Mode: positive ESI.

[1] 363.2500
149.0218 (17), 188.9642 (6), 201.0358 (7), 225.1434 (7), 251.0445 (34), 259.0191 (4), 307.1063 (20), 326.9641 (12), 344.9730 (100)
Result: Best ion formula, uncertain: C22H35O4+. Much of the strong signal is not assigned to this ion. RT = 262 s

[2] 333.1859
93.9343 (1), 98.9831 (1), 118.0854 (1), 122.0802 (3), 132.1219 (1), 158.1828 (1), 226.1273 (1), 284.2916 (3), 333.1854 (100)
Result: Best ion formula, uncertain: C14H30NaO7+. Another ion of the same compound would help confirm this. RT = 271 s

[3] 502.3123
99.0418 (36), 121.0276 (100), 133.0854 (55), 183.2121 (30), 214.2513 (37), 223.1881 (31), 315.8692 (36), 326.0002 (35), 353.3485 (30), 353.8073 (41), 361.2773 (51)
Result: Best ion formula, uncertain: C29H44NO6+. This scan alone may not settle the call. RT = 275 s

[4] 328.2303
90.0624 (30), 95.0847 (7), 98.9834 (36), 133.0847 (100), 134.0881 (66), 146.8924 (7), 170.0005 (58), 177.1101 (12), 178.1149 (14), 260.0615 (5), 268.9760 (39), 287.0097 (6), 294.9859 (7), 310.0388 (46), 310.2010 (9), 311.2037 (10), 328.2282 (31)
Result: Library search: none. No formula scored well. Low-mass fragments fit 95.0847 C7H11+. RT = 280 s

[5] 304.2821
118.0853 (2, C5H12NO2+), 122.0803 (9, C4H12NO3+), 145.9736 (1), 163.9843 (1), 164.9196 (1), 215.1260 (1), 256.2614 (11, C16H34NO+ (loss of CH4O2)), 286.2726 (1, C17H36NO2+ (loss of H2O)), 304.2821 (100, C17H38NO3+ (precursor))
Result: [M+H]+ of C17H37NO3; a weak lead is N,N-bis(2-hydroxyethyl)tridecan-1-amine oxide, CCCCCCCCCCCCC[N+]([O-])(CCO)CCO or something close to it. Estimated probability 0.52. RT = 288 s.
Candidates for C17H37NO3 [M+H]+, with the chance of each: N,N-bis(2-hydroxyethyl)tridecan-1-amine oxide, CCCCCCCCCCCCC[N+]([O-])(CCO)CCO, p=38%; none of these, p=62%

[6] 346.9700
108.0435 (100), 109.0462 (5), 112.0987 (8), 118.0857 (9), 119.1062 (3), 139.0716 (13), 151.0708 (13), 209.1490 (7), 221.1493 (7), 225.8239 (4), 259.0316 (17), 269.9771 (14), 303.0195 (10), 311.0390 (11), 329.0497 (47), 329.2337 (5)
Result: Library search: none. No formula scored well. Low-mass fragments fit 118.0857 C5H12NO2+, 108.0435 C6H6NO+. RT = 294 s

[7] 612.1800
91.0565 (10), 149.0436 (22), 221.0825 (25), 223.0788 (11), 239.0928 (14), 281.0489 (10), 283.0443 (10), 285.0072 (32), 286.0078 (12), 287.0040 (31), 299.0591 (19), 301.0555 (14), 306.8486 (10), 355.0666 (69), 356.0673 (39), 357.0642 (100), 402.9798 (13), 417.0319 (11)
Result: Reads as siloxane background ion. This scan alone may not settle the call. Estimated probability 0.93. RT = 301 s

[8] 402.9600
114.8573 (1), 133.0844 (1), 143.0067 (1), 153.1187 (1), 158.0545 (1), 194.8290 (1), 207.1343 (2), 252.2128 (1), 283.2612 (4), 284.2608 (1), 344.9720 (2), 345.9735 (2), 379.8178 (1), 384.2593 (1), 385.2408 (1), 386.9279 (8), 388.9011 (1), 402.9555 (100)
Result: Reads as inorganic or metal-containing ion. This scan alone may not settle the call. Estimated probability 0.76. RT = 305 s

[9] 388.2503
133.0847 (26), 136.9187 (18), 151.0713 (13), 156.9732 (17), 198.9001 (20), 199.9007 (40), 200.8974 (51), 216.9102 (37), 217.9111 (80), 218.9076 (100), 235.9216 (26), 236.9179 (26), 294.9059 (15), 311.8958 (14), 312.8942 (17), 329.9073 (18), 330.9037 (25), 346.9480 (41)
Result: Composition C16H38NO9+; not identified further. This scan alone may not settle the call. Much of the strong signal is not assigned to this ion. RT = 310 s

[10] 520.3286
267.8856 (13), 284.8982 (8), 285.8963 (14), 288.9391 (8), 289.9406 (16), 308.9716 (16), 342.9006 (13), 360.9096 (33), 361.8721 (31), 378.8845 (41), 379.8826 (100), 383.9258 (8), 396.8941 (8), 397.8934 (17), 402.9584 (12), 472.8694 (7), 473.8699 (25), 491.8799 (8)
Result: Best ion formula, uncertain: C22H50NO12+. This scan alone may not settle the call. Much of the strong signal is not assigned to this ion. RT = 312 s

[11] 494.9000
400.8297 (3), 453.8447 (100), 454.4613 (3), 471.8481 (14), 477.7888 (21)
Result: Reads as inorganic or metal-containing ion. Estimated probability 0.80. RT = 318 s

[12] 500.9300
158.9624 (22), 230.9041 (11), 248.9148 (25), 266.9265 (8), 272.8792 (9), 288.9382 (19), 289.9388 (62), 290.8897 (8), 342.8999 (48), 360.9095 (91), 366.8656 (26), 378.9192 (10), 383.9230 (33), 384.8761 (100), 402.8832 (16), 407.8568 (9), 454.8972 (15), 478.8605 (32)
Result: Reads as inorganic or metal-containing ion. Estimated probability 0.80. RT = 323 s

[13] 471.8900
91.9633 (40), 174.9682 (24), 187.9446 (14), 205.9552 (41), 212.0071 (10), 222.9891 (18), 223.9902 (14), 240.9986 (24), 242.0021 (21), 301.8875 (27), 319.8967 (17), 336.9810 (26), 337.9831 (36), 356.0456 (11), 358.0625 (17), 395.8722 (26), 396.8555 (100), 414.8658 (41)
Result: Reads as inorganic or metal-containing ion. Estimated probability 0.80. RT = 330 s

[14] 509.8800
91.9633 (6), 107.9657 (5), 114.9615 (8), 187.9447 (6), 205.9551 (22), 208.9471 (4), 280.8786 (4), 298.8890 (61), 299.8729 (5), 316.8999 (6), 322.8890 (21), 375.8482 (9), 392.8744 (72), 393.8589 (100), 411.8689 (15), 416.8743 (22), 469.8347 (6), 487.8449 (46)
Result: Reads as inorganic or metal-containing ion. Estimated probability 0.80. RT = 332 s

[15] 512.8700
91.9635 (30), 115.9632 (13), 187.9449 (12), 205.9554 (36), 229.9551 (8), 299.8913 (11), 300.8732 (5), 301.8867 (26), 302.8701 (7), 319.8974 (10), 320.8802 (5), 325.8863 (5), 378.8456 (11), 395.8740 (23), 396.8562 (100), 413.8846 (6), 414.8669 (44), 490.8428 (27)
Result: Reads as inorganic or metal-containing ion. Estimated probability 0.80. RT = 337 s

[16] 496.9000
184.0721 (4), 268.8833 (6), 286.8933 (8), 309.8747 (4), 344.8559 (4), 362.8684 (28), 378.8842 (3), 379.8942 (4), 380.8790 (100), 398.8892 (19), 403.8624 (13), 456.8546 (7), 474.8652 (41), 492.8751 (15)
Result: Reads as inorganic or metal-containing ion. Estimated probability 0.80. RT = 346 s

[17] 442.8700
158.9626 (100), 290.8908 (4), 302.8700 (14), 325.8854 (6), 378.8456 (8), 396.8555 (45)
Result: Reads as inorganic or metal-containing ion. Estimated probability 0.80. RT = 349 s

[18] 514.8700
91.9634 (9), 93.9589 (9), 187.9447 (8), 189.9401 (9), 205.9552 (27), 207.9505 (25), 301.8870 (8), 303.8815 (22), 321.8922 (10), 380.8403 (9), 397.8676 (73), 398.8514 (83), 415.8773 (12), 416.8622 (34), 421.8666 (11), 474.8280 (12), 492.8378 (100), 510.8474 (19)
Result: Reads as inorganic or metal-containing ion. Estimated probability 0.80. RT = 352 s

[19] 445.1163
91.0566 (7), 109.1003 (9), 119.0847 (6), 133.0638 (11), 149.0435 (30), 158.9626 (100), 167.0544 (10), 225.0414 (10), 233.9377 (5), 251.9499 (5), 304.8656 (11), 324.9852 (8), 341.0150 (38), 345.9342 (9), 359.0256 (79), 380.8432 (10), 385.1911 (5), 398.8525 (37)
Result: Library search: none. No formula scored well. Low-mass fragments fit 149.0435 C5H9O5+, 119.0847 C9H11+, 109.1003 C8H13+. RT = 357 s

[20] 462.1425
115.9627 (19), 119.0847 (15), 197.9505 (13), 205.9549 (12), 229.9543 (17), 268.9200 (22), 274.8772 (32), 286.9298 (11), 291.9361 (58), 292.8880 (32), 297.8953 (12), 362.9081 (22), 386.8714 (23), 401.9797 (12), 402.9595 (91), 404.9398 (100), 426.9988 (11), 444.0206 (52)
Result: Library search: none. No formula scored well. Low-mass fragments fit 119.0847 C9H11+. RT = 358 s

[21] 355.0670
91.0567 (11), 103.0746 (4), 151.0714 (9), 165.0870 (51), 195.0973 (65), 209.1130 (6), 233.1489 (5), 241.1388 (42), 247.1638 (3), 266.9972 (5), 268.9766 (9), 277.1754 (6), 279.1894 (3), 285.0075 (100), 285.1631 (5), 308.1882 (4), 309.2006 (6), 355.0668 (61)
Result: Reads as siloxane background ion. Estimated probability 0.95. RT = 360 s

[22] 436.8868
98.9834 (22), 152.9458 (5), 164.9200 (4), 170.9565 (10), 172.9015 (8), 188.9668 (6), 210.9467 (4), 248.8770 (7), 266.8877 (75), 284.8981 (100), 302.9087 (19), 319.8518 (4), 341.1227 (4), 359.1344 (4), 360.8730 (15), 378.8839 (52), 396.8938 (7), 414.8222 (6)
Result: Reads as inorganic or metal-containing ion. Estimated probability 0.80. RT = 363 s

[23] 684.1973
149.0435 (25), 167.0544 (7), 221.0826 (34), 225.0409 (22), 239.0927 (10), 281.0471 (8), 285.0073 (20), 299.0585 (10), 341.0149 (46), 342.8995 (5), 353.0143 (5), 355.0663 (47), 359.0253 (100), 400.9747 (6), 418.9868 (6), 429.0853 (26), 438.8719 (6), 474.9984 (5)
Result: Reads as siloxane background ion. Estimated probability 0.95. RT = 367 s

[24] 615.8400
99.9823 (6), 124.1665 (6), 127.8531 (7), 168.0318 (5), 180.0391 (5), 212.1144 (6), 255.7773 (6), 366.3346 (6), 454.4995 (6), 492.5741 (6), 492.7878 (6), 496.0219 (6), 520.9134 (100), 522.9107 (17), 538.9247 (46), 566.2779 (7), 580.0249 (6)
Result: Reads as inorganic or metal-containing ion. Estimated probability 0.80. RT = 369 s

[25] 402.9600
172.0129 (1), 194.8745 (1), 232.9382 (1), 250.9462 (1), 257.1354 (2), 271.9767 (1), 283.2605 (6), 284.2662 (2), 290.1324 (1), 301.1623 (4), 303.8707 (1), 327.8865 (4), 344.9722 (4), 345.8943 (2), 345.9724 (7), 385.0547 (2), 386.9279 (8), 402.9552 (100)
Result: Reads as inorganic or metal-containing ion. This scan alone may not settle the call. Estimated probability 0.78. RT = 373 s

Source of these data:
Organism: Homo sapiens
Acquired on: LTQ Orbitrap Velos
Preparation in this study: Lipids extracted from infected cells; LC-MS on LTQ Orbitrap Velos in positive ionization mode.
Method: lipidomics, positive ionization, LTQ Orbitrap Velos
Treatment: icSARS-CoV delta ORF6 mutant infection
Strain: 2B4
Time: 72 h post-infection
Material: cells
Dose: MOI 5
Project: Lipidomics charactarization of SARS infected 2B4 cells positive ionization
